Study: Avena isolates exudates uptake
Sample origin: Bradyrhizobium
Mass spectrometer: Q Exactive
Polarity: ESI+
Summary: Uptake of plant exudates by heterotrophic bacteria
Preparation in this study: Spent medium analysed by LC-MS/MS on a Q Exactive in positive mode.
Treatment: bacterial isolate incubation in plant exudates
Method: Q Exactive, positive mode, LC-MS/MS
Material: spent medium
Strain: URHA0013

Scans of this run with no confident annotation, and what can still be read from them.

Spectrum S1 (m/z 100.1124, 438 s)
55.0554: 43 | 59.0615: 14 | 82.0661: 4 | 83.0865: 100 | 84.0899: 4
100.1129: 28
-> Low-mass fragments fit 83.0865 C6H11+.

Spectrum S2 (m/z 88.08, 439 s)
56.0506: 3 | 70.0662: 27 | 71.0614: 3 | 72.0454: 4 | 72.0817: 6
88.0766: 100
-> No annotation.

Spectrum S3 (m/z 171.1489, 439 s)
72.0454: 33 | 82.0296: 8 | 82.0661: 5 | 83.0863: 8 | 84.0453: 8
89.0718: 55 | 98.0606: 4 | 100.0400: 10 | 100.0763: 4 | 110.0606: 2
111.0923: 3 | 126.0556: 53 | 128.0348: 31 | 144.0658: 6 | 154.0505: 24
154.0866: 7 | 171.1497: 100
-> Low-mass fragments fit 111.0923 C6H11N2+, 100.0763 C5H10NO+, 98.0606 C5H8NO+, 89.0718 C3H9N2O+, 84.0453 C4H6NO+, 83.0863 C6H11+, 82.0661 C5H8N+, 72.0454 C3H6NO+.

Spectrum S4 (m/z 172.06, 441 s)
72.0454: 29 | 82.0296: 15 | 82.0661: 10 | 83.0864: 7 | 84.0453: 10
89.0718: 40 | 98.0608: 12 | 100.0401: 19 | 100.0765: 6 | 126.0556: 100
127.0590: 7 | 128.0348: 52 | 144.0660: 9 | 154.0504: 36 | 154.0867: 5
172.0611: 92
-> Low-mass fragments fit 144.0660 C6H10NO3+, 128.0348 C5H6NO3+, 126.0556 C6H8NO2+, 100.0765 C5H10NO+, 100.0401 C4H6NO2+, 98.0608 C5H8NO+, 84.0453 C4H6NO+, 82.0661 C5H8N+, 82.0296 C4H4NO+, 72.0454 C3H6NO+.

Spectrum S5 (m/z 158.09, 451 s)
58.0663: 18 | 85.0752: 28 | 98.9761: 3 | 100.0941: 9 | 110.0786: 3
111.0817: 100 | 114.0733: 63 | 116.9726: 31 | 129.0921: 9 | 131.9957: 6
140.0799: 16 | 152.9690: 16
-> No confident match or formula.

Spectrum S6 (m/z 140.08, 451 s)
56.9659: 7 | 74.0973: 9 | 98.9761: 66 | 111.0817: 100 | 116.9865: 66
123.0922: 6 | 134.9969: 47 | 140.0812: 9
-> Not annotated.

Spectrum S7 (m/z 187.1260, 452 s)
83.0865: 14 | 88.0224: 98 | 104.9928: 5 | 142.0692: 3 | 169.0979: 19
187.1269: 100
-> Low-mass fragments fit 83.0865 C6H11+.

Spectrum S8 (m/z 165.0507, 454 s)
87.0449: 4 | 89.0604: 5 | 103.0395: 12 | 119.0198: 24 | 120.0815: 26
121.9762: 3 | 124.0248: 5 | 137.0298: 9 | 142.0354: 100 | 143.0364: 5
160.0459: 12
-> Reads as magnesium adduct ion (MgC6H9N2O2+). This scan alone may not settle the call. (p = 0.92)

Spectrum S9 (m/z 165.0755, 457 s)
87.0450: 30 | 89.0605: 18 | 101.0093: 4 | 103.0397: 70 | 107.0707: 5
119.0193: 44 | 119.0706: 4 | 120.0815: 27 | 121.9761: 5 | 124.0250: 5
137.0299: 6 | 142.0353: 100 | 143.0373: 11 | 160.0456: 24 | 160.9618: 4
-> Low-mass fragments fit 103.0397 C4H7O3+, 89.0605 C4H9O2+, 87.0450 C4H7O2+.

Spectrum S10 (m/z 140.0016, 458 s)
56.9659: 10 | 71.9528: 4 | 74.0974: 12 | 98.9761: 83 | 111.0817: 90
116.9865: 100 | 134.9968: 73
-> Reads as inorganic or metal-containing ion. This scan alone may not settle the call. (p = 0.66)

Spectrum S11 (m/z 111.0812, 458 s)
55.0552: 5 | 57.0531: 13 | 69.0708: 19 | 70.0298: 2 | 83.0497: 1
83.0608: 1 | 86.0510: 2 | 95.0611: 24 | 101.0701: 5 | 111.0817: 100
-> Low-mass fragments fit 95.0611 C5H7N2+, 83.0608 C4H7N2+, 83.0497 C5H7O+, 69.0708 C5H9+, 55.0552 C4H7+.

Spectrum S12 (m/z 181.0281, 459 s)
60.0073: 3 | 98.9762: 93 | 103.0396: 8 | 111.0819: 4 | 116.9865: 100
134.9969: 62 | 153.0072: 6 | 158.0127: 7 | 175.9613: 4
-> Reads as inorganic or metal-containing ion. (p = 0.80)

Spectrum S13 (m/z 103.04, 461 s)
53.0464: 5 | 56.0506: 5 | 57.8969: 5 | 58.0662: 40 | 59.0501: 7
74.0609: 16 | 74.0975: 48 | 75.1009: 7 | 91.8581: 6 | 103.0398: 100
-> Low-mass fragments fit 59.0501 C3H7O+.

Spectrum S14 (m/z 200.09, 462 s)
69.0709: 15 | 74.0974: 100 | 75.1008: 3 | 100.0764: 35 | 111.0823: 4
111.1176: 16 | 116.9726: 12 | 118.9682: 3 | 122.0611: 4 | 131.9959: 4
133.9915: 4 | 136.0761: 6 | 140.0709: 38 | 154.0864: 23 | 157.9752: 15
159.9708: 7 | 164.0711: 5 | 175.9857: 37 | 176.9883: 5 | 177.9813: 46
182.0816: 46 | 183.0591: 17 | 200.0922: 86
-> Low-mass fragments fit 100.0764 C5H10NO+, 74.0974 C4H12N+, 69.0709 C5H9+.

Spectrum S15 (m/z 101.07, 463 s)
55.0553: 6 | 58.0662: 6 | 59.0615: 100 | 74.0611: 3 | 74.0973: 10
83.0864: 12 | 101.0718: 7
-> Low-mass fragments fit 58.0662 C3H8N+.

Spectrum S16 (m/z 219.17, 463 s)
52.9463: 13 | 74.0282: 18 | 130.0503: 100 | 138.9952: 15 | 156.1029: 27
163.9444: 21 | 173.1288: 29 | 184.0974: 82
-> No confident match or formula.

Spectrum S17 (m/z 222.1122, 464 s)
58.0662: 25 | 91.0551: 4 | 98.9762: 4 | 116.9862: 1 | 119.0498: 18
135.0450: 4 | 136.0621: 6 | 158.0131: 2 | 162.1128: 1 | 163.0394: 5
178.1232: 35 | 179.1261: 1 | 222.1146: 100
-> Low-mass fragments fit 91.0551 C7H7+.

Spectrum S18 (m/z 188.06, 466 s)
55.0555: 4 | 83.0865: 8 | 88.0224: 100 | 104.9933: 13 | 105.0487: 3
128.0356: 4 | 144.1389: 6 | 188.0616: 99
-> Low-mass fragments fit 83.0865 C6H11+.

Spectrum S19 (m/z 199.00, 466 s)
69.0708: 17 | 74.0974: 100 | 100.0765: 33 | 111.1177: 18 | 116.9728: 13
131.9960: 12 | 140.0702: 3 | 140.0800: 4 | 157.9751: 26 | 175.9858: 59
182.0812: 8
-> Reads as metal adduct ion. (p = 0.70)
